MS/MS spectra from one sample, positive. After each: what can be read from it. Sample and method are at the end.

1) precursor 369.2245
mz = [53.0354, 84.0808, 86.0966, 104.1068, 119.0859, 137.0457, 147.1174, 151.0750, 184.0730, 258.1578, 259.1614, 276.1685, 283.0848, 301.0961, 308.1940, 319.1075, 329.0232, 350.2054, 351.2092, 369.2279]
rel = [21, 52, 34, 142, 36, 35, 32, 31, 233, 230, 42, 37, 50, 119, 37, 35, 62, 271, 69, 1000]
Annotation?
Fragments with one fitting formula: 147.1174 C11H15+, 119.0859 C9H11+, 104.1068 C5H14NO+, 86.0966 C5H12N+, 84.0808 C5H10N+. Possible markers: 104.1068 (choline), 84.0808 (lysine or pipecolate immonium). No confident formula. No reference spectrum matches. RT = 199 s

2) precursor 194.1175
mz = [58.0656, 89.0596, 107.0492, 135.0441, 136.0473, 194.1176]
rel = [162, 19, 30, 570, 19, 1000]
label = ["C3H8N+", "", "C7H7O+ loss of C4H9NO", "C8H7O2+ loss of C3H9N", "", "precursor"]
Best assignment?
[M]+ of C11H16NO2; best candidate, uncertain: (4-carboxyphenyl)methyl-trimethylazanium, C[N+](C)(C)Cc1ccc(C(=O)O)cc1. RT = 192 s.
Chance of each structure for C11H16NO2 [M]+: (4-carboxyphenyl)methyl-trimethylazanium, C[N+](C)(C)Cc1ccc(C(=O)O)cc1 58%; (3-carboxyphenyl)methyl-trimethylazanium, C[N+](C)(C)Cc1cccc(C(=O)O)c1 6%; other 36%

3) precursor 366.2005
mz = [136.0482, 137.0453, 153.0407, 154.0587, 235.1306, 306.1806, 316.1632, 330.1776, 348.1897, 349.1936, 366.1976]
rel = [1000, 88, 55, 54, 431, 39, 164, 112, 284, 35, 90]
label = ["", "C4H9O5+", "", "", "C12H17N3O2+•", "", "", "", "", "", ""]
Annotation?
Tentative composition C18H28N3O5+. A better scan would help confirm this. RT = 187 s.
Chance of each structure for C18H27N3O5 [M+H]+: Ser-Leu-Phe, CC(C)CC(NC(=O)C(N)CO)C(=O)NC(Cc1ccccc1)C(=O)O 14%; Ser-Ile-Phe, CCC(C)C(NC(=O)C(N)CO)C(=O)NC(Cc1ccccc1)C(=O)O 4%; other 82%

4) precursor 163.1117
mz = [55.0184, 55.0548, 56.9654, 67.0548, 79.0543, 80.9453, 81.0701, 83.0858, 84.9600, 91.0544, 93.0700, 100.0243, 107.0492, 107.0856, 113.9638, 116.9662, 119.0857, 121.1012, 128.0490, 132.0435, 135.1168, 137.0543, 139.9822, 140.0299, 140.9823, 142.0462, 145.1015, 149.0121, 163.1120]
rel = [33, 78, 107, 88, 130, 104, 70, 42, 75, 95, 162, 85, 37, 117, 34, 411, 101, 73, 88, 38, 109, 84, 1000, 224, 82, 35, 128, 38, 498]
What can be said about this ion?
The ion is C11H15O+. Some main peaks are unassigned, so the spectrum may be mixed. RT = 198 s

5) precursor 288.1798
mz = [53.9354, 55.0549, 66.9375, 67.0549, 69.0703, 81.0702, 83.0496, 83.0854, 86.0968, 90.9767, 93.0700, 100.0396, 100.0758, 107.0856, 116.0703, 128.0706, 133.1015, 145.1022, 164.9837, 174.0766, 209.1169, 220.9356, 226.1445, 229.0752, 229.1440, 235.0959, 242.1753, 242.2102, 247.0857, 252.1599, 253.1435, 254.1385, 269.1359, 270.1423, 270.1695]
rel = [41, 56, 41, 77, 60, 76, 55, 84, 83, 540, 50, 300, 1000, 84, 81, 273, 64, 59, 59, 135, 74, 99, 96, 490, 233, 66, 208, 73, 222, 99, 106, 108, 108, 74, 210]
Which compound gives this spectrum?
Neutral losses: H2O to 270.1695, H2O + NH3 to 253.1435, CH2O2 to 242.1753. Fragments with one fitting formula: 133.1015 C10H13+, 116.0703 C5H10NO2+, 107.0856 C8H11+, 100.0758 C5H10NO+, 100.0396 C4H6NO2+, 86.0968 C5H12N+, 83.0854 C6H11+, 83.0496 C5H7O+, 81.0702 C6H9+, 69.0703 C5H9+, 67.0549 C5H7+, 55.0549 C4H7+. No confident formula. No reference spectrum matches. RT = 188 s

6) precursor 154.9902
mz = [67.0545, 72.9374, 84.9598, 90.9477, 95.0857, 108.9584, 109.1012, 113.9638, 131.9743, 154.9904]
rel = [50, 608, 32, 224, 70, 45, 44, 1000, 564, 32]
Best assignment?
Likely inorganic or metal-containing ion. RT = 184 s

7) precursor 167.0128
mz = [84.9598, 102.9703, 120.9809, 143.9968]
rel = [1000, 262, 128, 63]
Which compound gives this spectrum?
Likely inorganic or metal-containing ion. RT = 190 s

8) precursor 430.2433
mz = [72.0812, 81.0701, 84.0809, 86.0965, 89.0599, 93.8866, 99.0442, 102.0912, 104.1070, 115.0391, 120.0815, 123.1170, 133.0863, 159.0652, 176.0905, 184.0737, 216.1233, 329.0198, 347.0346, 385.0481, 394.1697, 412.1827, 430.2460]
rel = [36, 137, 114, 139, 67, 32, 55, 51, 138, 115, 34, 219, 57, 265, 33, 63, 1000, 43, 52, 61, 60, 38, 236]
label = ["", "C6H9+", "C5H10N+", "C5H12N+", "C4H9O2+", "", "C5H7O2+", "C5H12NO+", "C5H14NO+", "C5H7O3+", "", "C9H15+", "C6H13O3+", "C7H11O4+", "", "", "C10H18NO4+", "", "", "", "", "", "precursor"]
What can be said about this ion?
Tentative composition C21H36NO8+. RT = 186 s.
Chance of each structure for C21H35NO8 [M+H]+: CC1(C)CC(OC(=O)CCCC(=O)O)CC(C)(C)N1CCOC(=O)CCCC(=O)O (in silico) 14%; other 86%

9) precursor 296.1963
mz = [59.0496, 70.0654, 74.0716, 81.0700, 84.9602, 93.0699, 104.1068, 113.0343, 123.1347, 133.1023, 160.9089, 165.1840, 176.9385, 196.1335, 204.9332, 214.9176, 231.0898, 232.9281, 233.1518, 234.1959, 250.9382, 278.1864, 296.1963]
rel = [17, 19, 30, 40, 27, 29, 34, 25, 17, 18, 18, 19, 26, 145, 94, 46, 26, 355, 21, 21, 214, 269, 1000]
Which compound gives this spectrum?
Neutral losses: H2O to 278.1864. Fragments with one fitting formula: 113.0343 C4H5N2O2+, 104.1068 C5H14NO+, 93.0699 C7H9+, 81.0700 C6H9+, 74.0716 C2H8N3+, 70.0654 C4H8N+. No confident formula. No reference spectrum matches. RT = 190 s

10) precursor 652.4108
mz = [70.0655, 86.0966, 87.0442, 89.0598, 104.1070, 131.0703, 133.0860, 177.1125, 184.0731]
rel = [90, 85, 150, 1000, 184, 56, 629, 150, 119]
label = ["", "", "C4H7O2+", "C4H9O2+ from *CCOCCO", "", "C6H11O3+", "C6H13O3+ from *CCOCCOCCO", "C8H17O4+ from *CCOCCOCCOCCO", "C9H12O4+•"]
What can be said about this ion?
Likely HO-PEG14-OH, OCCOCCOCCOCCOCCOCCOCCOCCOCCOCCOCCOCCOCCOCCO (C28H58O15, [M+NH4]+). Likely class: Organooxygen compounds. RT = 187 s.
Chance of each structure for C28H58O15 [M+NH4]+: HO-PEG14-OH, OCCOCCOCCOCCOCCOCCOCCOCCOCCOCCOCCOCCOCCOCCO 83%; other 17%

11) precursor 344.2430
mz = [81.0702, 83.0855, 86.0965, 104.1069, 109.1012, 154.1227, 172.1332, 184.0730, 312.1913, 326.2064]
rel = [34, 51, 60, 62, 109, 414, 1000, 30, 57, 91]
label = ["", "C6H11+", "C5H12N+", "C5H14NO+", "C8H13+", "C9H16NO+", "C9H18NO2+", "", "", ""]
Best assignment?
Tentative composition C18H34NO5+. A better scan would help confirm this. RT = 202 s

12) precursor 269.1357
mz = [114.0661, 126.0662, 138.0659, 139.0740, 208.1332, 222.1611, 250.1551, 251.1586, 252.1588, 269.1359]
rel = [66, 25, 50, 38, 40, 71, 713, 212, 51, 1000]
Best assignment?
Tentative composition C12H22NaO5+. Another ion of the same compound would help confirm this. RT = 189 s

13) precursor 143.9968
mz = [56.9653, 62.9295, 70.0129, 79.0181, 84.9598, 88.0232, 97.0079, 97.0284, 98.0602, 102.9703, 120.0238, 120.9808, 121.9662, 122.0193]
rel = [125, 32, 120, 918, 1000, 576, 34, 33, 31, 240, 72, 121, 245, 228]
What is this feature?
Likely inorganic or metal-containing ion. A better scan would help confirm this. RT = 197 s

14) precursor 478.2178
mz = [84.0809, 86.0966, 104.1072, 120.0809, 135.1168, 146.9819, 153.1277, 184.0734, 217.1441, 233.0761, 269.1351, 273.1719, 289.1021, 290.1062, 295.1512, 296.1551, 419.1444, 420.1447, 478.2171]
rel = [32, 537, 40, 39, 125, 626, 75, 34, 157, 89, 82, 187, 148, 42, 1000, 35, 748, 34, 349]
label = ["", "C5H12N+", "", "", "C10H15+", "C2H5NaO4P+", "C10H17O+", "", "C11H21O4+", "", "C12H22NaO5+", "C17H23NO2+•", "", "", "C14H24NaO5+", "", "C16H29NaO9P+ loss of C3H9N", "", "precursor"]
Identity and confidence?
C19H38NNaO9P+; most likely C19H38NO9P as [M+Na]+. No structure assigned. Likely class: Glycerophospholipids. RT = 196 s.
Chance of each structure for C19H38NO9P [M+Na]+: CCCCCC(=O)OC(COC(=O)CCCCO)COP(=O)([O-])OCC[N+](C)(C)C (in silico) 9%; CCOC(=O)CCCCCCCC(=O)OC(CO)COP(=O)([O-])OCC[N+](C)(C)C (in silico) 8%; other 83%

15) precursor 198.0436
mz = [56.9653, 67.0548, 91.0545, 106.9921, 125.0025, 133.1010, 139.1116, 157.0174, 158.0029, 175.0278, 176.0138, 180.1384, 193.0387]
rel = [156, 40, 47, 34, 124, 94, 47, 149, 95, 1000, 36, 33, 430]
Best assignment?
Probably not a sample metabolite as such: calcium adduct ion, CaC7H12NO3+. RT = 195 s
